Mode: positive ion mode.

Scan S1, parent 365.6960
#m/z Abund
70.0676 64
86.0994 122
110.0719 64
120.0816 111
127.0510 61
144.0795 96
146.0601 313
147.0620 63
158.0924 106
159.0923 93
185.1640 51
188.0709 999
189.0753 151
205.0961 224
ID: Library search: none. No confident formula. Fragments with one fitting formula: 159.0923 C10H11N2+, 158.0924 C6H12N3O2+, 127.0510 C5H7N2O2+, 120.0816 C8H10N+, 110.0719 C5H8N3+. Elutes at 155 s.

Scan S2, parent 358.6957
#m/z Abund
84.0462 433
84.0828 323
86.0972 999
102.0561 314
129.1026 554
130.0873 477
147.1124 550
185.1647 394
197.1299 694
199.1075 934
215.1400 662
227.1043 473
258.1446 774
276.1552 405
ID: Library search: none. No confident formula. Fragments with one fitting formula: 130.0873 C6H12NO2+, 129.1026 C6H13N2O+, 86.0972 C5H12N+. Elutes at 165 s.

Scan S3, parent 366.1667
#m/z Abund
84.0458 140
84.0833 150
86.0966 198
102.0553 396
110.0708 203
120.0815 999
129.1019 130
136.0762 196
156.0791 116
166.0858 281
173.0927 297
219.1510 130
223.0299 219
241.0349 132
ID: Peaks explained: 173.0927 C7H13N2O3+, 166.0858 C9H12NO2+, 120.0815 C8H10N+, 110.0708 C5H8N3+, 102.0553 C4H8NO2+, 86.0966 C5H12N+. [M+H]+ of C17H23N3O6; a weak lead is Ala-Phe-Glu, CC(N)C(=O)NC(Cc1ccccc1)C(=O)NC(CCC(=O)O)C(=O)O or something close to it. (p = 0.51). Elutes at 183 s.

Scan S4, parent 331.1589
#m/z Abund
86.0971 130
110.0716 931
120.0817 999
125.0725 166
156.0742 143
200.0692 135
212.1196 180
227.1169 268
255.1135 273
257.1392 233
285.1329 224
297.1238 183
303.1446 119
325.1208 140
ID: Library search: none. No confident formula. Fragments with one fitting formula: 120.0817 C8H10N+, 110.0716 C5H8N3+, 86.0971 C5H12N+. Elutes at 225 s.

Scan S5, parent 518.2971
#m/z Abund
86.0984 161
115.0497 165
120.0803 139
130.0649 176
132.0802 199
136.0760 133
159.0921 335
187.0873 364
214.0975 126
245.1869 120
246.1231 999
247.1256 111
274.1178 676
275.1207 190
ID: Fragment formulas: 187.0873 C11H11N2O+, 159.0921 C10H11N2+, 132.0802 C9H10N+, 130.0649 C9H8N+. Likely formula C26H39N5O6 ([M+H]+, ion C26H40N5O6+). Class: Polypeptides. (p = 0.95). Elutes at 260 s.

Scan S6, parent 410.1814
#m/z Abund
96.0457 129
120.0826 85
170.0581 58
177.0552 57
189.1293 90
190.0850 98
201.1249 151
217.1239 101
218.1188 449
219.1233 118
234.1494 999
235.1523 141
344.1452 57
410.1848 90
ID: Peaks explained: 234.1494 C14H20NO2+, 218.1188 C13H16NO2+, 217.1239 C14H17O2+, 177.0552 C10H9O3+. Ion formula probably C20H28NO8+. (p = 0.73). Elutes at 264 s.

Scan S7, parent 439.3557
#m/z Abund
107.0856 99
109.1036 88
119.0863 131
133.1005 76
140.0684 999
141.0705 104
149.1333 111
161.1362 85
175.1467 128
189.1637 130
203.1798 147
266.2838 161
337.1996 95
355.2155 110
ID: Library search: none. No confident formula. Fragments with one fitting formula: 149.1333 C11H17+, 119.0863 C9H11+, 107.0856 C8H11+. Elutes at 418 s.

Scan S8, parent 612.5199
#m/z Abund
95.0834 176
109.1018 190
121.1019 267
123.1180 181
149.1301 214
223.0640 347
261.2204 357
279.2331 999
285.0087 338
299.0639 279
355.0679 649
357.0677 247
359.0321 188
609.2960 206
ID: Main product ions: 279.2331 C18H31O2+, 123.1180 C9H15+, 121.1019 C9H13+, 109.1018 C8H13+. Ion formula probably C36H70NO6+. Elutes at 522 s.

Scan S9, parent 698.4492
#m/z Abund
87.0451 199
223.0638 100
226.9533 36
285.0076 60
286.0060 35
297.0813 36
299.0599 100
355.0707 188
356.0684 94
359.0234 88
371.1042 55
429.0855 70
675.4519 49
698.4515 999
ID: Likely siloxane background ion. (p = 0.95). Elutes at 540 s.

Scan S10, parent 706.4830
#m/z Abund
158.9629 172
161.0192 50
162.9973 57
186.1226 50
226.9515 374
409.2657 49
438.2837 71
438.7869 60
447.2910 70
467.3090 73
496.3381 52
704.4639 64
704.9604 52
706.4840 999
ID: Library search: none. No confident formula. Elutes at 708 s.

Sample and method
Organism: Mus musculus
MS platform: maXis
Preparation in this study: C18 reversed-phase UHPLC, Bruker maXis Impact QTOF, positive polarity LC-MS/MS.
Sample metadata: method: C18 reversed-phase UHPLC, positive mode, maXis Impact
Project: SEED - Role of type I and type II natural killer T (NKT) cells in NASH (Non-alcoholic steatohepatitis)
